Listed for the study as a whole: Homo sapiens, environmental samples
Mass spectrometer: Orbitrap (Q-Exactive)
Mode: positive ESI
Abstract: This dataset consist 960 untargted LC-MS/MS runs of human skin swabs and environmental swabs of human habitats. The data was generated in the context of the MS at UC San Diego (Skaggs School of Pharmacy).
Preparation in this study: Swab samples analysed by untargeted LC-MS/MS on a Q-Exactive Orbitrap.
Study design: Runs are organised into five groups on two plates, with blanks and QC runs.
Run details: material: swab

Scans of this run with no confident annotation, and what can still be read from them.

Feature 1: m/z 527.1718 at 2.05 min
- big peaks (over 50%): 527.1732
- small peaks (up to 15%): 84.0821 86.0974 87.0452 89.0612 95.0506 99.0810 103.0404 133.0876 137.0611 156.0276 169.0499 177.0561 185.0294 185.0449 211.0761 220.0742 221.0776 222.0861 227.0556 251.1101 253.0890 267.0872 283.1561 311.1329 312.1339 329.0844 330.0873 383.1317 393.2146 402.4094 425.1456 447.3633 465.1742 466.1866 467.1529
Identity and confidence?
Ion C22H32NaO13+, likely [M+Na]+ of C22H32O13; structure open.
Peaks:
- 527.1732 = C22H32NaO13+ precursor
- 467.1529 = C20H28NaO11+ loss of C2H4O2
- 465.1742 = C21H30NaO10+ loss of CH2O3
- 425.1456 = C20H25O10+ loss of C2H7NaO3
- 383.1317 = C16H24NaO9+ loss of C6H8O4
- 329.0844 = C12H18NaO9+ loss of C10H14O4
- 311.1329 = C12H23O9+
- 267.0872 = C13H15O6+
- 227.0556 = C10H11O6+
- 220.0742 = C12H12O4+•
- 211.0761 = C14H11O2+
- 185.0449 = C8H9O5+
- 185.0294 = C4H9O8+
- 169.0499 = C8H9O4+
- 99.0810 = C6H11O+

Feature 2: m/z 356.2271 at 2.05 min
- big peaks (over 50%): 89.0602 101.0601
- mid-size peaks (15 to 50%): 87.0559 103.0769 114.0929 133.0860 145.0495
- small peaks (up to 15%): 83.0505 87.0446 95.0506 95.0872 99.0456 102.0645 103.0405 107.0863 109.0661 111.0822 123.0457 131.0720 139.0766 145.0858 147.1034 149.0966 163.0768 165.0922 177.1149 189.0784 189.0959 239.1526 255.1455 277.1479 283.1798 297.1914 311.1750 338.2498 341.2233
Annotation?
Ion C15H34NO8+, likely [M+NH4]+ of C15H30O8; structure open.
Peaks:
- 297.1914 = C13H29O7+ loss of C2H5NO
- 177.1149 = C11H15NO+•
- 145.0858 = C7H13O3+
- 145.0495 = C6H9O4+
- 101.0601 = C5H9O2+
- 89.0602 = C4H9O2+
- 87.0446 = C4H7O2+

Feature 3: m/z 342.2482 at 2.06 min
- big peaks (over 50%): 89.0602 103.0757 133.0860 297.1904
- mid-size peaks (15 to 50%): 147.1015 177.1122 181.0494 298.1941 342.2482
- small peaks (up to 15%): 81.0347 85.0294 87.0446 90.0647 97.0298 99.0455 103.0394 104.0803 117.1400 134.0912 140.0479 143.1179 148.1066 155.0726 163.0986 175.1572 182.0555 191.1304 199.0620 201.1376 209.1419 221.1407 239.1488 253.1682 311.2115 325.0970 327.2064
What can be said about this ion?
Ion C15H36NO7+, likely [M+NH4]+ of C15H32O7; structure open.
Peaks:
- 342.2482 = C15H36NO7+ precursor
- 297.1904 = C13H29O7+ loss of C2H7N
- 239.1488 = C10H23O6+ loss of C5H13NO
- 177.1122 = C8H17O4+ loss of C7H19NO3
- 147.1015 = C7H15O3+ loss of C8H21NO4
- 103.0757 = C5H11O2+
- 103.0394 = C4H7O3+
- 89.0602 = C4H9O2+
- 87.0446 = C4H7O2+

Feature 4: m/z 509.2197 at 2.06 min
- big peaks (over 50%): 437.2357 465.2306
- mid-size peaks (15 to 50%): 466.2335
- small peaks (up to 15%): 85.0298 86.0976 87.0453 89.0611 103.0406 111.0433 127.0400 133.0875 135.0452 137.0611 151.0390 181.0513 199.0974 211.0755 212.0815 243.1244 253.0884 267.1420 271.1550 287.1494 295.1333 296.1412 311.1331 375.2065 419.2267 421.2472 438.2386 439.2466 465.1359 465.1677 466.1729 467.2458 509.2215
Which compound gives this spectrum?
Tentative composition C20H38NaO13+.
Possible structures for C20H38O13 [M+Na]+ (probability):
- O=C(O)C(=O)OCCOCCOCCOCCOCCOCCOCCOCCOCCO (in silico): 0.19
- other: 0.81
Peaks:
- 509.2215 = C20H38NaO13+ precursor
- 465.2306 = C19H38NaO11+ loss of CO2
- 437.2357 = C18H38NaO10+ loss of C2O3
- 311.1331 = C12H23O9+ loss of C8H15NaO4
- 211.0755 = C14H11O2+
- 151.0390 = C8H7O3+

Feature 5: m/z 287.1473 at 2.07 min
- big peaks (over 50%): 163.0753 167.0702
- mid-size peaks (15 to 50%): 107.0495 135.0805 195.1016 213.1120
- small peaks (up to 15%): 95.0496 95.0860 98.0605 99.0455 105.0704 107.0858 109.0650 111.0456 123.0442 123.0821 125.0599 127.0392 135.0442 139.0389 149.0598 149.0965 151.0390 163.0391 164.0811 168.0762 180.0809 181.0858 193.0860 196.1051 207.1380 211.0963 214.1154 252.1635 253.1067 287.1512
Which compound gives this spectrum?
Ion C14H23O6+, likely [M+H]+ of C14H22O6; structure open.
Possible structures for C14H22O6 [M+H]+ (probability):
- COc1cc(CCCO)cc(OC)c1OC(CO)CO: 0.14
- other: 0.86
Peaks:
- 287.1512 = C14H23O6+ precursor
- 213.1120 = C11H17O4+ loss of C3H6O2
- 211.0963 = C11H15O4+ loss of C3H8O2
- 207.1380 = C13H19O2+ loss of CH4O4
- 195.1016 = C11H15O3+ loss of C3H8O3
- 193.0860 = C11H13O3+ loss of C3H10O3
- 167.0702 = C9H11O3+ loss of C5H12O3
- 149.0965 = C10H13O+ loss of C4H10O5
- 139.0389 = C7H7O3+ loss of C7H16O3
- 135.0805 = C9H11O+ loss of C5H12O5
- 135.0442 = C8H7O2+ loss of C6H16O4
- 123.0442 = C7H7O2+ loss of C7H16O4
- 107.0495 = C7H7O+ loss of C7H16O5

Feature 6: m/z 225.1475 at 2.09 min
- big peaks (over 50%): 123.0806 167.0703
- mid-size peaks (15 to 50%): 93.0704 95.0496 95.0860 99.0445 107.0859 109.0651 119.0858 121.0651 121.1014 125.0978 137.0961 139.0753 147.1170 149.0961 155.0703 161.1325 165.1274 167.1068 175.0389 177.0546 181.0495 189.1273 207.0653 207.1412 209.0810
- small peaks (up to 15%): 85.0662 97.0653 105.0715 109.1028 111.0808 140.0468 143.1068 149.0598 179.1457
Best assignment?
Ion C13H21O3+, likely [M+H]+ of C13H20O3; structure open.
Peaks:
- 189.1273 = C13H17O+ loss of 2 H2O
- 167.1068 = C10H15O2+ loss of C3H6O
- 167.0703 = C9H11O3+ loss of C4H10
- 165.1274 = C11H17O+ loss of C2H4O2
- 161.1325 = C12H17+ loss of CH2O2 + H2O
- 155.0703 = C8H11O3+ loss of C5H10
- 149.0961 = C10H13O+ loss of C3H8O2
- 147.1170 = C11H15+ loss of C2H6O3
- 143.1068 = C8H15O2+ loss of C5H6O
- 140.0468 = C7H8O3+•
- 139.0753 = C8H11O2+ loss of C5H10O
- 137.0961 = C9H13O+ loss of C4H8O2
- 123.0806 = C8H11O+ loss of C5H10O2
- 121.1014 = C9H13+ loss of C4H8O3
- 121.0651 = C8H9O+ loss of C5H12O2
- 119.0858 = C9H11+ loss of C4H10O3
- 111.0808 = C7H11O+ loss of C6H10O2
- 109.0651 = C7H9O+ loss of C6H12O2
- 107.0859 = C8H11+ loss of C5H10O3
- 99.0445 = C5H7O2+ loss of C8H14O
- 97.0653 = C6H9O+ loss of C7H12O2
- 95.0860 = C7H11+ loss of C6H10O3
- 95.0496 = C6H7O+ loss of C7H14O2
- 93.0704 = C7H9+ loss of C6H12O3

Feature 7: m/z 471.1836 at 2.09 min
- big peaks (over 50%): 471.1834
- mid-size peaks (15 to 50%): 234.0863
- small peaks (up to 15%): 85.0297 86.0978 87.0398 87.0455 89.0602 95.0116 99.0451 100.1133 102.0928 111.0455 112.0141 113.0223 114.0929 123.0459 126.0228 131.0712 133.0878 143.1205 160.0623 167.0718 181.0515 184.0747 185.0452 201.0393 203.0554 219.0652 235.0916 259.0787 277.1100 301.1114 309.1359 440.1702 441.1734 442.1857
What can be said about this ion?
Ion C20H32NaO11+, likely [M+Na]+ of C20H32O11; structure open. A better scan would help confirm this.
Peaks:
- 471.1834 = C20H32NaO11+ precursor
- 441.1734 = C19H30NaO10+ loss of CH2O
- 259.0787 = C9H16NaO7+
- 234.0863 = C11H15NaO4+•
- 219.0652 = C12H11O4+
- 203.0554 = C8H11O6+
- 201.0393 = C8H9O6+
- 185.0452 = C8H9O5+
- 99.0451 = C5H7O2+
- 89.0602 = C4H9O2+

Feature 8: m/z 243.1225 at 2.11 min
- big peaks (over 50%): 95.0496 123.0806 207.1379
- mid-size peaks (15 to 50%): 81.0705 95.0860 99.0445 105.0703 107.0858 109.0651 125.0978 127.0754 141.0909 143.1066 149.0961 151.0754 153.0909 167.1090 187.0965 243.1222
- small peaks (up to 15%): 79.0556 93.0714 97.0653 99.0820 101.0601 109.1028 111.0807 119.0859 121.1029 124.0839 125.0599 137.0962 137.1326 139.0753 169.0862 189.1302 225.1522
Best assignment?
Ion C12H19O5+, likely [M+H]+ of C12H18O5; structure open.
Peaks:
- 243.1222 = C12H19O5+ precursor
- 187.0965 = C9H15O4+ loss of C3H4O
- 169.0862 = C9H13O3+ loss of C3H6O2
- 153.0909 = C9H13O2+ loss of C3H6O3
- 151.0754 = C9H11O2+ loss of C3H8O3
- 149.0961 = C10H13O+ loss of C2H6O4
- 143.1066 = C8H15O2+ loss of C4H4O3
- 141.0909 = C8H13O2+ loss of C4H6O3
- 139.0753 = C8H11O2+ loss of C4H8O3
- 137.1326 = C10H17+ loss of C2H2O5
- 137.0962 = C9H13O+ loss of C3H6O4
- 127.0754 = C7H11O2+ loss of C5H8O3
- 125.0599 = C7H9O2+ loss of C5H10O3
- 123.0806 = C8H11O+ loss of C4H8O4
- 119.0859 = C9H11+ loss of C3H8O5
- 111.0807 = C7H11O+ loss of C5H8O4
- 109.0651 = C7H9O+ loss of C5H10O4
- 107.0858 = C8H11+ loss of C4H8O5
- 105.0703 = C8H9+ loss of C4H10O5
- 101.0601 = C5H9O2+ loss of C7H10O3
- 99.0445 = C5H7O2+ loss of C7H12O3
- 97.0653 = C6H9O+ loss of C6H10O4
- 95.0860 = C7H11+ loss of C5H8O5
- 95.0496 = C6H7O+ loss of C6H12O4
- 81.0705 = C6H9+ loss of C6H10O5

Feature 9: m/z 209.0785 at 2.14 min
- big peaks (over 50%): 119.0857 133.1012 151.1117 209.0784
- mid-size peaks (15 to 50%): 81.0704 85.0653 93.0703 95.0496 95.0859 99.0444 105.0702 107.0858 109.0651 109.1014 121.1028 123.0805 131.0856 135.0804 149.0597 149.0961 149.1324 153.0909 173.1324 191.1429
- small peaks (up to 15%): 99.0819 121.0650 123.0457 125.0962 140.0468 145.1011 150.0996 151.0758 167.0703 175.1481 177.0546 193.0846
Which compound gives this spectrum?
Ion C9H14NaO4+, likely [M+Na]+ of C9H14O4; structure open. Another ion of the same compound would help confirm this.
Peaks:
- 209.0784 = C9H14NaO4+ precursor
- 167.0703 = C9H11O3+ loss of H3NaO
- 151.0758 = C9H11O2+ loss of H3NaO2
- 149.0597 = C9H9O2+ loss of H5NaO2
- 140.0468 = C7H8O3+•
- 135.0804 = C9H11O+ loss of H3NaO3
- 125.0962 = C8H13O+ loss of CHNaO3
- 123.0805 = C8H11O+ loss of CH3NaO3
- 121.0650 = C8H9O+ loss of CH5NaO3
- 109.0651 = C7H9O+ loss of C2H5NaO3
- 107.0858 = C8H11+ loss of CH3NaO4
- 105.0702 = C8H9+ loss of CH5NaO4
- 99.0444 = C5H7O2+ loss of C4H7NaO2
- 95.0859 = C7H11+ loss of C2H3NaO4
- 95.0496 = C6H7O+ loss of C3H7NaO3
- 93.0703 = C7H9+ loss of C2H5NaO4
- 85.0653 = C5H9O+ loss of C4H5NaO3
- 81.0704 = C6H9+ loss of C3H5NaO4

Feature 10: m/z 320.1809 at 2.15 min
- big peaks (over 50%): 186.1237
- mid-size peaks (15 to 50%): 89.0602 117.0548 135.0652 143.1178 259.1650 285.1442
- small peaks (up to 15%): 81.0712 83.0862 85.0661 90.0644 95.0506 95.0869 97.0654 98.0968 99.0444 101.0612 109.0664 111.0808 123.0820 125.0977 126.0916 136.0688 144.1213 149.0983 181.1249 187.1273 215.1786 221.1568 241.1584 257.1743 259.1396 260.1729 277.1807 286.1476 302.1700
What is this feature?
Ranked ion formulas (unconfirmed): C13H26N3O6+ (score 0.87, explains 84%). Top candidate: [M+H]+ of C13H25N3O6. Assuming C13H26N3O6+: fragment formulas: 285.1442 C13H21N2O5+, 259.1650 C12H23N2O4+, 186.1237 C8H16N3O2+, 143.1178 C7H15N2O+, 135.0652 C5H11O4+, 126.0916 C7H12NO+, 117.0548 C5H9O3+, 111.0808 C7H11O+, 89.0602 C4H9O2+. Neutral losses: H2O + NH3 to 285.1442.

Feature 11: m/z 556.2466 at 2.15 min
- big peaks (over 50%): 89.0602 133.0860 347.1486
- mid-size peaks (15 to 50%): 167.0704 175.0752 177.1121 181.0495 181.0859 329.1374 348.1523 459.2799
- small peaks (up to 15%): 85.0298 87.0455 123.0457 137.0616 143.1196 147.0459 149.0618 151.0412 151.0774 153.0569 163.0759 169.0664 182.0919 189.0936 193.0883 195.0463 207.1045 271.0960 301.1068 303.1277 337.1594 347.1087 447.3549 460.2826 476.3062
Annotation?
Fragments with one fitting formula: 89.0602 C4H9O2+.

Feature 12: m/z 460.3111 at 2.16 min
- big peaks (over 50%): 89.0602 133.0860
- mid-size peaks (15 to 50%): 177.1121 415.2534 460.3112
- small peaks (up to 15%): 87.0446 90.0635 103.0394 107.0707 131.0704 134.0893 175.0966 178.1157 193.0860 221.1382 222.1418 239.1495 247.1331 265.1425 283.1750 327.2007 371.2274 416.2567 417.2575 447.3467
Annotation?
Tentatively PEG-10EO, CCOCCOCCOCCOCCOCCOCCOCCOCCOCCO (C20H42O10, [M+NH4]+).
Possible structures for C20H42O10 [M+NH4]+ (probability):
- PEG-10EO, CCOCCOCCOCCOCCOCCOCCOCCOCCOCCO: 0.55
- other: 0.45
Peaks:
- 460.3112 = C20H46NO10+ precursor
- 415.2534 = C18H39O10+ loss of C2H7N
- 221.1382 = C10H21O5+
- 177.1121 = C8H17O4+
- 89.0602 = C4H9O2+
- 87.0446 = C4H7O2+

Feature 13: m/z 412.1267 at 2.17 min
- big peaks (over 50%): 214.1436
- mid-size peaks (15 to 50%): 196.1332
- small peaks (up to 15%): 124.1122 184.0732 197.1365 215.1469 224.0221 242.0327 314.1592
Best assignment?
Ranked ion formulas (unconfirmed): C15H26NO10S+ (score 0.44, explains 100%).

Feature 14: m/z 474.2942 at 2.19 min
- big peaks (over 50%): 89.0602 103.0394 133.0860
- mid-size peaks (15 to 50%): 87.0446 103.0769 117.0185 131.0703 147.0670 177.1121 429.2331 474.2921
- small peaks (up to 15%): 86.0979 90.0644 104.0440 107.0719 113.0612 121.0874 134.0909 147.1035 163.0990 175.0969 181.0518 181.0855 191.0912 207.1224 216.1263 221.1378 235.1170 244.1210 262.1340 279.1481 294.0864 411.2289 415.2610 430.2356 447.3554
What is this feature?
Fragments with one fitting formula: 131.0703 C6H11O3+, 103.0394 C4H7O3+, 89.0602 C4H9O2+, 87.0446 C4H7O2+.

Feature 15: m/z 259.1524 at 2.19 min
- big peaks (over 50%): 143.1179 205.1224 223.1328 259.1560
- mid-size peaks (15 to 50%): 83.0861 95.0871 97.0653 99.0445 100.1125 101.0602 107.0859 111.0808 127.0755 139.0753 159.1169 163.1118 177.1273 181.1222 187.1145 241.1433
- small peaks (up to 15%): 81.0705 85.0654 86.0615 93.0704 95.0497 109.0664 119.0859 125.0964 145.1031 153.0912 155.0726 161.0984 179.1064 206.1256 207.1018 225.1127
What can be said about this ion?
Neutral losses: H2O to 241.1433, 2 H2O to 223.1328, 3 H2O to 205.1224. Fragments with one fitting formula: 159.1169 C12H15+, 143.1179 C7H15N2O+, 127.0755 C7H11O2+, 125.0964 C8H13O+, 119.0859 C9H11+, 107.0859 C8H11+, 100.1125 C6H14N+, 93.0704 C7H9+, 83.0861 C6H11+, 81.0705 C6H9+.

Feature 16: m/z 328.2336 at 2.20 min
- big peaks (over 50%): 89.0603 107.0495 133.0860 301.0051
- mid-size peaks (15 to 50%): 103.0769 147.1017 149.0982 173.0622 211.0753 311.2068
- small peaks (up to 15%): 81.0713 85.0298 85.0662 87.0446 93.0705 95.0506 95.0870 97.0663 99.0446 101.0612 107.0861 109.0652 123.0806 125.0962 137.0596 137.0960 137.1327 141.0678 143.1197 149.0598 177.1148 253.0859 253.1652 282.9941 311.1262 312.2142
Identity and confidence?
Tentative composition C14H34NO7+. A better scan would help confirm this.
Possible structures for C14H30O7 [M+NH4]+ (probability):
- OCCCOCCOCCOCCOCCOCCCO: 0.07
- OCCCOCCCOCCOCCOCCOCCO (in silico): 0.03
- CC(O)COC(C)COCCOCCOCCOCCO (in silico): 0.03
- other: 0.87
Peaks:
- 311.2068 = C14H31O7+ loss of NH3
- 253.1652 = C11H25O6+ loss of C3H9NO
- 149.0598 = C9H9O2+ loss of C5H25NO5
- 147.1017 = C7H15O3+ loss of C7H19NO4
- 137.1327 = C10H17+ loss of C4H17NO7
- 137.0960 = C9H13O+ loss of C5H21NO6
- 137.0596 = C8H9O2+ loss of C6H25NO5
- 125.0962 = C8H13O+
- 123.0806 = C8H11O+
- 109.0652 = C7H9O+
- 107.0861 = C8H11+
- 107.0495 = C7H7O+
- 99.0446 = C5H7O2+
- 93.0705 = C7H9+
- 89.0603 = C4H9O2+
- 87.0446 = C4H7O2+
